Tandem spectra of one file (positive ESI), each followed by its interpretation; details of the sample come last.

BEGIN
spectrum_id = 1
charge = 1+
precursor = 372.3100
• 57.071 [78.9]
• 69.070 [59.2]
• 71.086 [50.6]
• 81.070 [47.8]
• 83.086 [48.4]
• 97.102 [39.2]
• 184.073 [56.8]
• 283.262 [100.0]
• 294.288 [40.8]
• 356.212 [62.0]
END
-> Small ions: 97.102 C7H13+, 83.086 C6H11+, 81.070 C6H9+, 71.086 C5H11+, 69.070 C5H9+, 57.071 C4H9+. Elutes at 8.7 min.

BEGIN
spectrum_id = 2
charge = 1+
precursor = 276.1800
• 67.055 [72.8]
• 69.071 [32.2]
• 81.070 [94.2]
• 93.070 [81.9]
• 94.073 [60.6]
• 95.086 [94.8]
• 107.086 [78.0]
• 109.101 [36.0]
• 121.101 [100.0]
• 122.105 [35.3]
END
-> Ion formula probably C13H26NO5+. (p = 0.53). Elutes at 8.7 min.
Annotated peaks: 67.055: C5H7+ | 69.071: C5H9+ | 81.070: C6H9+ (C7H17NO5 lost) | 93.070: C7H9+ (C6H17NO5 lost) | 95.086: C7H11+ (C6H15NO5 lost) | 107.086: C8H11+ (C5H15NO5 lost) | 109.101: C8H13+ (C5H13NO5 lost) | 121.101: C9H13+ (C4H13NO5 lost)

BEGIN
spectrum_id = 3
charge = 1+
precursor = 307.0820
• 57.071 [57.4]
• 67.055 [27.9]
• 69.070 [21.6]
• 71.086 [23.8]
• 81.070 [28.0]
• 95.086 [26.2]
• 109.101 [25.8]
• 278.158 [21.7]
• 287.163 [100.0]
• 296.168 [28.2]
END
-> Ion formula probably C16H11N4O3+. This spectrum alone may not be enough to confirm it. Elutes at 8.8 min.

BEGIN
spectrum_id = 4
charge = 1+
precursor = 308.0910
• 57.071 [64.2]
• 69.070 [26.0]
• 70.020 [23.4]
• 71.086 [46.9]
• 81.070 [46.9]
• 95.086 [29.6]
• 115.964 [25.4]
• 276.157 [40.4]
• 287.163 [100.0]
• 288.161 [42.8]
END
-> Small ions: 95.086 C7H11+, 81.070 C6H9+, 71.086 C5H11+, 69.070 C5H9+, 57.071 C4H9+. Elutes at 8.8 min.

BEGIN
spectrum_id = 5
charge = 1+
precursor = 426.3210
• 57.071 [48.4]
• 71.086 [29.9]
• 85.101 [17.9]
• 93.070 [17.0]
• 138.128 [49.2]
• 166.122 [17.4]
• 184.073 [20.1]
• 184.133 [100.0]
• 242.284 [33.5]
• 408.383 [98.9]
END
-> Ion formula C24H44NO5+; adduct and structure open. A better scan would help confirm this. (p = 0.96). Elutes at 8.8 min.
Annotated peaks: 57.071: C4H9+ | 71.086: C5H11+ | 85.101: C6H13+ | 93.070: C7H9+ | 138.128: C9H16N+ | 166.122: C10H16NO+ | 184.133: C10H18NO2+ | 242.284: C16H36N+ (C8H8O5 lost)

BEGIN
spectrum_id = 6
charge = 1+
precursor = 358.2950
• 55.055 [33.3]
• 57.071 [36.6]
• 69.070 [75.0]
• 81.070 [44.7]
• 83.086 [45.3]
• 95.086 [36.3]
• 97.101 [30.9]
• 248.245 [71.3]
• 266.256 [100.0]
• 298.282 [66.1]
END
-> Ion formula C20H40NO4+; adduct and structure open. A better scan would help confirm this. (p = 0.93). Elutes at 9.0 min.
Annotated peaks: 55.055: C4H7+ | 57.071: C4H9+ | 69.070: C5H9+ | 81.070: C6H9+ | 83.086: C6H11+ | 95.086: C7H11+ | 97.101: C7H13+

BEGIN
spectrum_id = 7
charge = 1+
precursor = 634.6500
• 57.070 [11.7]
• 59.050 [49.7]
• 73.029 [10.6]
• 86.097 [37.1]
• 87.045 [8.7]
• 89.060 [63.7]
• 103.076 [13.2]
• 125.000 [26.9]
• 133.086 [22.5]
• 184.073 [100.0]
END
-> Small ions: 89.060 C4H9O2+, 87.045 C4H7O2+, 86.097 C5H12N+, 73.029 C3H5O2+, 59.050 C3H7O+, 57.070 C4H9+. Often a marker: 89.060 (polyethylene glycol unit); isomers are possible. Elutes at 9.1 min.

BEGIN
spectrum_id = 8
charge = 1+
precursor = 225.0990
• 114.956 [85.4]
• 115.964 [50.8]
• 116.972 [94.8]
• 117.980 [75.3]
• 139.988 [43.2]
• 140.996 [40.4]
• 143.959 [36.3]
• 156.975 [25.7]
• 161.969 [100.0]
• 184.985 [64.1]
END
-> Reads as inorganic or metal-containing ion. A better scan would help confirm this. (p = 0.78). Elutes at 9.2 min.

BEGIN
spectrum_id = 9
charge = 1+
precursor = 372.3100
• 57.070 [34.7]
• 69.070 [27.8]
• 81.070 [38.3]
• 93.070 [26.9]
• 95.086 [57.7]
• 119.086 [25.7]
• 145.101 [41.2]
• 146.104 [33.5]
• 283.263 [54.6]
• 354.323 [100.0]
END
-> Ion formula probably C21H42NO4+. A better scan would help confirm this. (p = 0.76). Elutes at 9.3 min.
Annotated peaks: 57.070: C4H9+ | 69.070: C5H9+ | 81.070: C6H9+ | 93.070: C7H9+ | 95.086: C7H11+ | 119.086: C9H11+ | 145.101: C11H13+ | 283.263: C18H35O2+ (C3H7NO2 lost)

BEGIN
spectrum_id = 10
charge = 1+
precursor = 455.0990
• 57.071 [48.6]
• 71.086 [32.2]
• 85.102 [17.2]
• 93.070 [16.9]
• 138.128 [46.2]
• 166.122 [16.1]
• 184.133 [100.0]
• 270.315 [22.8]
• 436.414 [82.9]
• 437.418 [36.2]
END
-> Small ions: 93.070 C7H9+, 85.102 C6H13+, 71.086 C5H11+, 57.071 C4H9+. Elutes at 9.4 min.

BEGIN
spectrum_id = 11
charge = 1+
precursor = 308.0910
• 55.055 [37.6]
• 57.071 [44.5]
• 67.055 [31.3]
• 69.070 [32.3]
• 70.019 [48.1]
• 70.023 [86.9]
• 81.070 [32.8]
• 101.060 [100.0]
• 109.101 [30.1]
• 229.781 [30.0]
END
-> Ion formula probably C18H14NO4+. A better scan would help confirm this. Elutes at 9.5 min.

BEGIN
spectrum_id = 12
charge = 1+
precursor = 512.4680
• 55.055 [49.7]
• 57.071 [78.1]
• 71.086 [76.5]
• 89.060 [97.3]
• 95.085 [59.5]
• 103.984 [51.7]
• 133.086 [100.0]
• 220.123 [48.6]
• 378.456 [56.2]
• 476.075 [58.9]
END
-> Ion formula probably C31H62NO4+. (p = 0.52). Elutes at 9.6 min.
Annotated peaks: 55.055: C4H7+ | 57.071: C4H9+ | 71.086: C5H11+ | 95.085: C7H11+

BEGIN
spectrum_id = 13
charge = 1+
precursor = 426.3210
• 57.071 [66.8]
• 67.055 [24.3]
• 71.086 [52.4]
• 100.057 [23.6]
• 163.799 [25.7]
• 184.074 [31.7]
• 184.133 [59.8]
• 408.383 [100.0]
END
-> Small ions: 71.086 C5H11+, 67.055 C5H7+, 57.071 C4H9+. Elutes at 9.6 min.

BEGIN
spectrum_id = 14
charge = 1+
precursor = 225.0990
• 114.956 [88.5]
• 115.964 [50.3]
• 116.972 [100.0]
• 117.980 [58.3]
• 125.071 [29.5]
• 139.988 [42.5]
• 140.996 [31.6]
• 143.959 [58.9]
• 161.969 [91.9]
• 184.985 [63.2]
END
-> Reads as inorganic or metal-containing ion. A better scan would help confirm this. (p = 0.78). Elutes at 9.7 min.

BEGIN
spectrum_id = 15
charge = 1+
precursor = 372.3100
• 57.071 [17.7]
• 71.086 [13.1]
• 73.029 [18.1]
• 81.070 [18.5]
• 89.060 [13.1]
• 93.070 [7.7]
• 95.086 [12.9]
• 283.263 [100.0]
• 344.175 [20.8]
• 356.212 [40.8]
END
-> Ion formula probably C21H42NO4+. (p = 0.63). Elutes at 9.9 min.
Annotated peaks: 57.071: C4H9+ | 71.086: C5H11+ | 73.029: C3H5O2+ | 81.070: C6H9+ | 93.070: C7H9+ | 95.086: C7H11+ | 283.263: C18H35O2+ (C3H7NO2 lost)

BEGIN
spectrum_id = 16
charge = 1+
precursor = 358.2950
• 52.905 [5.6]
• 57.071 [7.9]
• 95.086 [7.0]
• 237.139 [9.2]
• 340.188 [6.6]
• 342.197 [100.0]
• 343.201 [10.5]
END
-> Small ions: 95.086 C7H11+, 57.071 C4H9+. Elutes at 10.0 min.

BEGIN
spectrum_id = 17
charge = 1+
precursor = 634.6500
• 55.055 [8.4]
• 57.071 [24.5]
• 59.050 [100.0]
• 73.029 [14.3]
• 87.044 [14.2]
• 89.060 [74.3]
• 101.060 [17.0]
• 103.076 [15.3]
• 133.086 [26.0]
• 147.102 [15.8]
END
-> Small ions: 89.060 C4H9O2+, 87.044 C4H7O2+, 73.029 C3H5O2+, 59.050 C3H7O+, 57.071 C4H9+, 55.055 C4H7+. Often a marker: 89.060 (polyethylene glycol unit); isomers are possible. Elutes at 10.0 min.

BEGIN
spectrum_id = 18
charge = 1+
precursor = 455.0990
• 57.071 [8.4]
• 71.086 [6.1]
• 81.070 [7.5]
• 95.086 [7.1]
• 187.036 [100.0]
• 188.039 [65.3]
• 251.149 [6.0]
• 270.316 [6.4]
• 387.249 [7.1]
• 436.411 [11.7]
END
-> Small ions: 95.086 C7H11+, 81.070 C6H9+, 71.086 C5H11+, 57.071 C4H9+. Elutes at 10.2 min.

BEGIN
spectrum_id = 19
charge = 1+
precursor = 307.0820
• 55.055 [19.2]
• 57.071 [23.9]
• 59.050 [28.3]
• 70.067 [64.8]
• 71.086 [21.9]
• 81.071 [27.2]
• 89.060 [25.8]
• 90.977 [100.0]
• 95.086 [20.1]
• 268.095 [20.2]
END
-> Small ions: 95.086 C7H11+, 89.060 C4H9O2+, 81.071 C6H9+, 71.086 C5H11+, 59.050 C3H7O+, 57.071 C4H9+, 55.055 C4H7+. Often a marker: 89.060 (polyethylene glycol unit); isomers are possible. Elutes at 10.5 min.

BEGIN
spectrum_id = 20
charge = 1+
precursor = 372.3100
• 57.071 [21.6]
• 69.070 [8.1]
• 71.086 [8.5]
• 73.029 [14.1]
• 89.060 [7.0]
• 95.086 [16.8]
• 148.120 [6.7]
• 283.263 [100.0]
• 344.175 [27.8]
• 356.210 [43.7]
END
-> Ion formula probably C21H42NO4+. (p = 0.63). Elutes at 10.5 min.
Annotated peaks: 57.071: C4H9+ | 69.070: C5H9+ | 71.086: C5H11+ | 73.029: C3H5O2+ | 95.086: C7H11+ | 283.263: C18H35O2+ (C3H7NO2 lost)

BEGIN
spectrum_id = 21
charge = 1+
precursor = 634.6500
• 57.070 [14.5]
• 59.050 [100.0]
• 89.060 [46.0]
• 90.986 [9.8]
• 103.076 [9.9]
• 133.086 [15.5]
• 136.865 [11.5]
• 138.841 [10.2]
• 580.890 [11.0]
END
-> Ion formula probably C42H84NO2+. A better scan would help confirm this. (p = 0.71). Elutes at 10.6 min.
Annotated peaks: 57.070: C4H9+ | 59.050: C3H7O+ | 103.076: C5H11O2+

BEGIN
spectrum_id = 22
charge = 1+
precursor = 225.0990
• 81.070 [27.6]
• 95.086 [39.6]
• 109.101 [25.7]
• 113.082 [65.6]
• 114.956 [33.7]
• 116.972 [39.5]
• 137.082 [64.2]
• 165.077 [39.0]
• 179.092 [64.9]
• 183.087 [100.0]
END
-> Ion C9H13N4O3+, likely [M+H]+ of C9H12N4O3; structure open. A better scan would help confirm this. (p = 0.77). Elutes at 10.7 min.
Annotated peaks: 81.070: C6H9+ (C3H4N4O3 lost) | 95.086: C7H11+ (C2H2N4O3 lost) | 113.082: C4H9N4+ (C5H4O3 lost) | 137.082: C6H9N4+ (C3H4O3 lost) | 165.077: C7H9N4O+ (C2H4O2 lost) | 179.092: C8H11N4O+ (CH2O2 lost) | 183.087: C7H11N4O2+ (C2H2O lost)

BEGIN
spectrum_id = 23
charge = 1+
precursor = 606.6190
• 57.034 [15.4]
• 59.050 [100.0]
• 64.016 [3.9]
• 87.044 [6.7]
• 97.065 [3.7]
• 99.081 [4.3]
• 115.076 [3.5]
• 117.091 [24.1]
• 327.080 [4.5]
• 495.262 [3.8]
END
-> Formula candidates: C40H80NO2+, score 0.84. If C40H80NO2+: assigned ions: 117.091 C6H13O2+, 99.081 C6H11O+, 87.044 C4H7O2+, 59.050 C3H7O+, 57.034 C3H5O+. Elutes at 10.8 min.

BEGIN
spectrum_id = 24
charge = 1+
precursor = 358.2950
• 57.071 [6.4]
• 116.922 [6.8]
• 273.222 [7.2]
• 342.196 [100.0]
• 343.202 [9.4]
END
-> Ion formula probably C20H40NO4+. Elutes at 11.0 min.

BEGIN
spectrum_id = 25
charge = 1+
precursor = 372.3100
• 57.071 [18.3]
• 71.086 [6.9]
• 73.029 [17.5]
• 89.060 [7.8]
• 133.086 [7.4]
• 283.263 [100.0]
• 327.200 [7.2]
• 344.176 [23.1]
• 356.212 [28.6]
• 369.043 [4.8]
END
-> Ion formula probably C21H42NO4+. This spectrum alone may not be enough to confirm it. (p = 0.55). Elutes at 11.1 min.
Annotated peaks: 57.071: C4H9+ | 71.086: C5H11+ | 73.029: C3H5O2+ | 283.263: C18H35O2+ (C3H7NO2 lost)

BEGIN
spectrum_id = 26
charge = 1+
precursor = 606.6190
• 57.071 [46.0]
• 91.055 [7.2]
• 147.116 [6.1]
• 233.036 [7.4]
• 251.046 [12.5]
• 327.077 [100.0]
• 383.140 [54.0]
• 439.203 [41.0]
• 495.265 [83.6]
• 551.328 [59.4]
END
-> Small ions: 91.055 C7H7+, 57.071 C4H9+. Elutes at 11.3 min.

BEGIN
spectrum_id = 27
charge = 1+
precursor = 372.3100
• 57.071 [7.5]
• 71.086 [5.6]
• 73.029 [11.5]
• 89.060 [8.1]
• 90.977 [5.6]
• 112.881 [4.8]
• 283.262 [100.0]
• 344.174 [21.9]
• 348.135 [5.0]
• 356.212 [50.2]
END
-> Ion formula probably C21H42NO4+. This spectrum alone may not be enough to confirm it. (p = 0.68). Elutes at 11.5 min.
Annotated peaks: 57.071: C4H9+ | 71.086: C5H11+ | 73.029: C3H5O2+ | 283.262: C18H35O2+ (C3H7NO2 lost)

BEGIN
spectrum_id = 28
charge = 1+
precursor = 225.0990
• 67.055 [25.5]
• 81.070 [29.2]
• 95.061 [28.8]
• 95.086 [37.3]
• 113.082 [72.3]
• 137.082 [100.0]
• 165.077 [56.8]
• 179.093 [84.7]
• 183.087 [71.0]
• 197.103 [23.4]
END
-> Ion C9H13N4O3+, likely [M+H]+ of C9H12N4O3; structure open. A better scan would help confirm this. (p = 0.79). Elutes at 11.7 min.
Annotated peaks: 67.055: C5H7+ (C4H6N4O3 lost) | 81.070: C6H9+ (C3H4N4O3 lost) | 95.061: C5H7N2+ (C4H6N2O3 lost) | 95.086: C7H11+ (C2H2N4O3 lost) | 113.082: C4H9N4+ (C5H4O3 lost) | 137.082: C6H9N4+ (C3H4O3 lost) | 165.077: C7H9N4O+ (C2H4O2 lost) | 179.093: C8H11N4O+ (CH2O2 lost) | 183.087: C7H11N4O2+ (C2H2O lost) | 197.103: C8H13N4O2+ (CO lost)

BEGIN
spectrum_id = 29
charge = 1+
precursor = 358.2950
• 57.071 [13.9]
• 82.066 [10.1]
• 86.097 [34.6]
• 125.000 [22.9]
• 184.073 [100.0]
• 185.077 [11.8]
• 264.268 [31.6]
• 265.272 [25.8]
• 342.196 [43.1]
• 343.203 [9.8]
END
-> Small ions: 86.097 C5H12N+, 82.066 C5H8N+, 57.071 C4H9+. Elutes at 12.1 min.

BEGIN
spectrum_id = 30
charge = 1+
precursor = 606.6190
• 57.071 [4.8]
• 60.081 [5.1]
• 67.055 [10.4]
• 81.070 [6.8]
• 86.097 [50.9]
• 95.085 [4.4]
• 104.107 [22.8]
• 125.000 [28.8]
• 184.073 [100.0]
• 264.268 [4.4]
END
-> Small ions: 104.107 C5H14NO+, 86.097 C5H12N+, 81.070 C6H9+, 67.055 C5H7+, 60.081 C3H10N+. Often a marker: 104.107 (choline); isomers are possible. Elutes at 12.1 min.

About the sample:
Source: Papio
Instrument: Q Exactive
Preparation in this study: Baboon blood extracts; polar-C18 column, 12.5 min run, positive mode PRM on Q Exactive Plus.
Material: blood
Method: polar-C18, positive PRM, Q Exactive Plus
Study: Massive UTEP BB Pos PRM 04192019
